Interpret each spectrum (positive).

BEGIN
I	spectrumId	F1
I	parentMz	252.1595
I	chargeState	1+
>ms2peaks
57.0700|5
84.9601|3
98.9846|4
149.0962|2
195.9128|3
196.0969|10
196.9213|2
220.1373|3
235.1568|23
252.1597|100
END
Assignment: Tentatively 2,6-Di-tert-butyl-4-nitrophenol, CC(C)(C)c1cc([N+](=O)[O-])cc(C(C)(C)C)c1O (C14H21NO3, [M+H]+). (p = 0.66). Observed at 14.6 min. Energy setting: 32.
Possible structures for C14H21NO3 [M+H]+ (probability): 2,6-Di-tert-butyl-4-nitrophenol, CC(C)(C)c1cc([N+](=O)[O-])cc(C(C)(C)C)c1O 66%; 2,6-di(butan-2-yl)-4-nitrophenol, CCC(C)c1cc([N+](=O)[O-])cc(C(C)CC)c1O 4%; not listed 30%
Peak formulas, by exact mass: 57.0700 C4H9+; 149.0962 C10H13O+; 196.0969 C10H14NO3+ (C4H8 lost); 235.1568 C14H21NO2+•; 252.1597 C14H22NO3+ precursor

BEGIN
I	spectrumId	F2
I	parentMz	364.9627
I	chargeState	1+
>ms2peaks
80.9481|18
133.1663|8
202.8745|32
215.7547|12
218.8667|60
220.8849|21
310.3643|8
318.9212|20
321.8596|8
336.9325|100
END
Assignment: Reads as inorganic or metal-containing ion. (p = 0.80). Observed at 14.6 min. Energy setting: 32.

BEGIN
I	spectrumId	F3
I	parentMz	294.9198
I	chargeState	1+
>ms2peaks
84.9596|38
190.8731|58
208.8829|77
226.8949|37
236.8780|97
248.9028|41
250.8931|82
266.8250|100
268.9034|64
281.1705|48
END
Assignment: Reads as inorganic or metal-containing ion. A better scan would help confirm this. (p = 0.78) The spectrum may be mixed. Observed at 14.6 min. Energy setting: 32.

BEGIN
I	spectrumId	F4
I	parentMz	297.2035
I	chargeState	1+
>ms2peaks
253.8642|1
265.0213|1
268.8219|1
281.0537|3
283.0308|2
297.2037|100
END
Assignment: The ion is C15H30NaO4+. Another ion of the same compound would help confirm this. Observed at 14.6 min. Energy setting: 32.

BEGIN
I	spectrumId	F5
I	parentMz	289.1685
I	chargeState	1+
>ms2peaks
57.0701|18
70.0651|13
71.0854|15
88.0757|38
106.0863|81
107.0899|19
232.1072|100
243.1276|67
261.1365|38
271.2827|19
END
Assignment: Neutral losses: C2H4 to 261.1365, C2H6O to 243.1276. Fragments with one fitting formula: 106.0863 C4H12NO2+, 88.0757 C4H10NO+, 71.0854 C5H11+, 70.0651 C4H8N+, 57.0701 C4H9+. No confident formula. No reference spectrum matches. The spectrum may be mixed. Observed at 14.6 min. Energy setting: 32.

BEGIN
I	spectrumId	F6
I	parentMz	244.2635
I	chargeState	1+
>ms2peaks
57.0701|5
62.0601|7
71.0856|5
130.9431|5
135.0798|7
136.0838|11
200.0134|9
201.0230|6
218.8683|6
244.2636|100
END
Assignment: Best ion formula, uncertain: C15H34NO+. Observed at 14.6 min. Energy setting: 32.

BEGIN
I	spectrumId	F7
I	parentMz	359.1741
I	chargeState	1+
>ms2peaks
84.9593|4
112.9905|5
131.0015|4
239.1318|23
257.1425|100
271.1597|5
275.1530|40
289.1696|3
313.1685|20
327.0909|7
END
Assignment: Neutral losses: CH2O2 to 313.1685. Formula candidates: C15H27N4O4S+ (72% of fragment height). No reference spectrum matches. Observed at 14.6 min. Energy setting: 32.

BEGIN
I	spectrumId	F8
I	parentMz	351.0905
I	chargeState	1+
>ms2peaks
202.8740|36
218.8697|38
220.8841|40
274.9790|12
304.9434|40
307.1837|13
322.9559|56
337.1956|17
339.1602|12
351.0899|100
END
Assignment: No confident formula. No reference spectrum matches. The spectrum may be mixed. Observed at 14.6 min. Energy setting: 32.

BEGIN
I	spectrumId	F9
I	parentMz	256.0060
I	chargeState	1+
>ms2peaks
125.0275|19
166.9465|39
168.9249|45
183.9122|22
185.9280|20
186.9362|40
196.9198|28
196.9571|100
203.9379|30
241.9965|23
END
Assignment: Reads as inorganic or metal-containing ion. (p = 0.80). Observed at 14.7 min. Energy setting: 32.

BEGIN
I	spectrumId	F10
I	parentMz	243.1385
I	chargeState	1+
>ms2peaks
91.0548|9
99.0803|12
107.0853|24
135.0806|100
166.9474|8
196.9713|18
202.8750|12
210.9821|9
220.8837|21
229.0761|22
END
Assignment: Formula candidates: C16H19O2+ (45% of fragment height). Under C16H19O2+: fragment formulas: 135.0806 C9H11O+, 107.0853 C8H11+, 99.0803 C6H11O+, 91.0548 C7H7+. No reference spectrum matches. The spectrum may be mixed. Observed at 14.7 min. Energy setting: 32.

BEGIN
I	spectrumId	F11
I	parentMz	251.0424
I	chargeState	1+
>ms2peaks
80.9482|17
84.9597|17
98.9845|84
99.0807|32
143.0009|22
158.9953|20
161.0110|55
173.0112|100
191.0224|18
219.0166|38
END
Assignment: Reads as metal adduct ion. (p = 0.53). Observed at 14.7 min. Energy setting: 32.

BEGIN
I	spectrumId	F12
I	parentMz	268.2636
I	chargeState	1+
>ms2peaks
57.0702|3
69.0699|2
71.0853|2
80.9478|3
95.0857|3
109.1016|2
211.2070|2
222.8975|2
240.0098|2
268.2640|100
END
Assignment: Best ion formula, uncertain: C17H34NO+. (p = 0.88). Observed at 14.7 min. Energy setting: 32.
Peak formulas, by exact mass: 57.0702 C4H9+; 69.0699 C5H9+; 71.0853 C5H11+; 95.0857 C7H11+; 109.1016 C8H13+; 268.2640 C17H34NO+ precursor

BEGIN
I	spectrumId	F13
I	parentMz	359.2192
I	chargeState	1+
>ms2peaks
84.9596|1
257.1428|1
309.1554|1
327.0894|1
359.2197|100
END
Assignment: Best ion formula, uncertain: C20H32NaO4+. Observed at 14.7 min. Energy setting: 32.

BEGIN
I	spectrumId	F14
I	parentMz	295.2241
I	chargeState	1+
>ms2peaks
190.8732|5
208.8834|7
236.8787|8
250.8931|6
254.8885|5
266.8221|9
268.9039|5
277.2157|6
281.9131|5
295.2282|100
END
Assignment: No confident formula. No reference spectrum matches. Observed at 14.7 min. Energy setting: 32.

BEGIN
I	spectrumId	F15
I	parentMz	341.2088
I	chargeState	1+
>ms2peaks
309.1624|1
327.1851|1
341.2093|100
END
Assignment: The ion is C20H30NaO3+. Another ion of the same compound would help confirm this. Observed at 14.7 min. Energy setting: 32.

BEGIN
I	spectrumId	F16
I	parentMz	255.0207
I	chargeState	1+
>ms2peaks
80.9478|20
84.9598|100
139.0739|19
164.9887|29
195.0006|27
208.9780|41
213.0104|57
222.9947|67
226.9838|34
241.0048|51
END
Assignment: Probably not a sample metabolite as such: calcium adduct ion, CaC6H15O6S+. (p = 0.57) The spectrum may be mixed. Observed at 14.7 min. Energy setting: 32.

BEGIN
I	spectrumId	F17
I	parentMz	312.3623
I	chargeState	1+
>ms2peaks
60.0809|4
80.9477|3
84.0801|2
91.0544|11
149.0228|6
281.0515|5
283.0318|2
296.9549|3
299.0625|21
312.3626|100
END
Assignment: Fragments with one fitting formula: 91.0544 C7H7+, 60.0809 C3H10N+. Possible markers: 91.0544 (benzyl or tropylium). No confident formula. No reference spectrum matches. The spectrum may be mixed. Observed at 14.7 min. Energy setting: 32.

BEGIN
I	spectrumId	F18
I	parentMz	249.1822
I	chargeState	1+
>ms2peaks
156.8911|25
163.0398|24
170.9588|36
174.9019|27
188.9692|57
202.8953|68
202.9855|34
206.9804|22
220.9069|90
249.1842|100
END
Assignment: Reads as inorganic or metal-containing ion. (p = 0.80) The spectrum may be mixed. Observed at 14.7 min. Energy setting: 32.

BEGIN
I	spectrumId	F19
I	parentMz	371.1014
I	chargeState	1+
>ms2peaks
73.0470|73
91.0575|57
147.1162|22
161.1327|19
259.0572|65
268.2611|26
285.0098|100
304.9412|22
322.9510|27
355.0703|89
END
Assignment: Fragments with one fitting formula: 161.1327 C12H17+. No confident formula. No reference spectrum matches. The spectrum may be mixed. Observed at 14.8 min. Energy setting: 32.

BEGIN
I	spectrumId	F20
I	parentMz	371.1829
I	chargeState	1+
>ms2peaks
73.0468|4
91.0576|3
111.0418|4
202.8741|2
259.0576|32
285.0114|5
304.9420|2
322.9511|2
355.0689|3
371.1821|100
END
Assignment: Best ion formula, uncertain: C20H28NaO5+. (p = 0.69). Observed at 14.8 min. Energy setting: 32.
Peak formulas, by exact mass: 111.0418 C4H8NaO2+; 259.0576 C12H12NaO5+; 371.1821 C20H28NaO5+ precursor

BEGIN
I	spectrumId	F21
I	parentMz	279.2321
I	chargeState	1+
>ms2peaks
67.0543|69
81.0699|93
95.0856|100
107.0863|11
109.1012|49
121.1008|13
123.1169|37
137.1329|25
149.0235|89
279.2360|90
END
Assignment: Fragments with one fitting formula: 137.1329 C10H17+, 123.1169 C9H15+, 121.1008 C9H13+, 109.1012 C8H13+, 95.0856 C7H11+, 81.0699 C6H9+, 67.0543 C5H7+. No confident formula. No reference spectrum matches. The spectrum may be mixed. Observed at 14.8 min. Energy setting: 32.

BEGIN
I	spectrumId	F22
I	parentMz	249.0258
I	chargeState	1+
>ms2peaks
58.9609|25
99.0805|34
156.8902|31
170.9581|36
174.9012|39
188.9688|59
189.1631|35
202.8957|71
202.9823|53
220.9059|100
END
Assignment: Reads as inorganic or metal-containing ion. (p = 0.80) The spectrum may be mixed. Observed at 14.8 min. Energy setting: 32.

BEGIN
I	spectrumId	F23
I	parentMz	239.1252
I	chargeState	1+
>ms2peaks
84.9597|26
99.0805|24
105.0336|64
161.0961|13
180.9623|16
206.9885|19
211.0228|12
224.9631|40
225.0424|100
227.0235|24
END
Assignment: Reads as metal adduct ion. (p = 0.93) The spectrum may be mixed. Observed at 14.8 min. Energy setting: 32.

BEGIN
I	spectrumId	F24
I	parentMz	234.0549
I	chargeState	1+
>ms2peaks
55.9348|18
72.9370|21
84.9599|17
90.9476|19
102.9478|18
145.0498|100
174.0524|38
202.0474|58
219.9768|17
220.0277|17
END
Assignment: Fragments with one fitting formula: 145.0498 C6H9O4+. No confident formula. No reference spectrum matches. Observed at 14.8 min. Energy setting: 32.

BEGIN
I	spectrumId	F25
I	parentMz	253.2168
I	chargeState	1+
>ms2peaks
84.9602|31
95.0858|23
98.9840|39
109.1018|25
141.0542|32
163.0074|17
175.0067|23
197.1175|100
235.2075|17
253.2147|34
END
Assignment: Fragments with one fitting formula: 109.1018 C8H13+, 95.0858 C7H11+. No confident formula. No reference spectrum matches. The spectrum may be mixed. Observed at 14.8 min. Energy setting: 32.

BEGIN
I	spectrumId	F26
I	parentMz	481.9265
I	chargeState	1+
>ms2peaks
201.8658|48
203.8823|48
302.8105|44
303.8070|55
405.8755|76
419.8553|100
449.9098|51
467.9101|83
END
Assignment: Reads as inorganic or metal-containing ion. (p = 0.80). Observed at 14.8 min. Energy setting: 32.

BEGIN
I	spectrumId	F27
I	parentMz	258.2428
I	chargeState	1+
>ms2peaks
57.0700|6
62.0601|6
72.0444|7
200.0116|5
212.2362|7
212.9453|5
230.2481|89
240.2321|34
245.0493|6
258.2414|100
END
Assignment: Neutral losses: H2O to 240.2321, CO to 230.2481. Formula candidates: C15H32NO2+ (48% of fragment height). The first would be C15H31NO2 as [M+H]+. Under C15H32NO2+: peaks explained: 240.2321 C15H30NO+, 230.2481 C14H32NO+, 72.0444 C3H6NO+, 62.0601 C2H8NO+, 57.0700 C4H9+. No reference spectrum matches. Observed at 14.8 min. Energy setting: 32.

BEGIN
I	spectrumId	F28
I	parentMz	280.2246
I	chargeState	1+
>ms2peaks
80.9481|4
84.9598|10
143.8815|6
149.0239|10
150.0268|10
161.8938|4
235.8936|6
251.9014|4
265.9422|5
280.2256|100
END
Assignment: The ion is C15H31NNaO2+. Another ion of the same compound would help confirm this. Observed at 14.8 min. Energy setting: 32.

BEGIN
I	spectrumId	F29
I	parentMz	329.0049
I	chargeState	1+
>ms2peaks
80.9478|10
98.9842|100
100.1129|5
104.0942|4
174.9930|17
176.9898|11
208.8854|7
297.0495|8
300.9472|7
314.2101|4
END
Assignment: Reads as inorganic or metal-containing ion. (p = 0.80). Observed at 14.9 min. Energy setting: 32.

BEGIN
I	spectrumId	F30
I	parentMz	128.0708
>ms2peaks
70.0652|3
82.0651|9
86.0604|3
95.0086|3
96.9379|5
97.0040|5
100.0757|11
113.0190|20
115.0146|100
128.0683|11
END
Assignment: The ion is C6H10NO2+. A better scan would help confirm this. Some main peaks are unassigned, so the spectrum may be mixed. Observed at 14.9 min. Energy setting: 32.

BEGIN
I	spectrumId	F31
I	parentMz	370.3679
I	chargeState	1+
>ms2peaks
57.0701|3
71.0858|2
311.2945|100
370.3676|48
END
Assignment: [M]+ of C23H48NO2; probably Choline stearate, CCCCCCCCCCCCCCCCCC(=O)OCC[N+](C)(C)C or a near isomer. Class: Organonitrogen compounds. (p = 0.79). Observed at 14.9 min. Energy setting: 32.
Possible structures for C23H48NO2 [M]+ (probability): Choline stearate, CCCCCCCCCCCCCCCCCC(=O)OCC[N+](C)(C)C 79%; not listed 21%
Peak formulas, by exact mass: 311.2945 C20H39O2+ (C3H9N lost); 370.3676 C23H48NO2+ precursor

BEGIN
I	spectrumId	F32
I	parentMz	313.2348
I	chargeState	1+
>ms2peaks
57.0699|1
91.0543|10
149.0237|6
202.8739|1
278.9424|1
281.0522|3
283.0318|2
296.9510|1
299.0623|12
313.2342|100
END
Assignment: Fragments with one fitting formula: 91.0543 C7H7+, 57.0699 C4H9+. Possible markers: 91.0543 (benzyl or tropylium). No confident formula. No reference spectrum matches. Observed at 14.9 min. Energy setting: 32.

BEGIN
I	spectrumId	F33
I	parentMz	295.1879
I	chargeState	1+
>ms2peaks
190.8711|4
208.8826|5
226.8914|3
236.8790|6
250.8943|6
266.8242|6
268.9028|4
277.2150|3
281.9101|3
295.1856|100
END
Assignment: Reads as inorganic or metal-containing ion. (p = 0.80). Observed at 14.9 min. Energy setting: 32.

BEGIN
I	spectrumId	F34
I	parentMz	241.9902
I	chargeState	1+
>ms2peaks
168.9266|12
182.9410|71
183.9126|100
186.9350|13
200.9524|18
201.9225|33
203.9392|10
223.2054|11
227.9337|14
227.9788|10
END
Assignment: Reads as inorganic or metal-containing ion. (p = 0.80). Observed at 14.9 min. Energy setting: 32.

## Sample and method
Source: Homo sapiens
MS platform: Thermo Q Exactive HF-X Orbitrap
Preparation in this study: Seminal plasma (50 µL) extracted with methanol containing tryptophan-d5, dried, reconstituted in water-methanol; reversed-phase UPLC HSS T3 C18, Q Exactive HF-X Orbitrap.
Sample metadata: material: seminal plasma; clinical group: low semen quality; birth outcome: Live birth; seminal quality: LSQ; chromatography: Reversed phase; Acquity UPLC HSS T3 C18 (100 x 2.1mm, 1.8um)
Title: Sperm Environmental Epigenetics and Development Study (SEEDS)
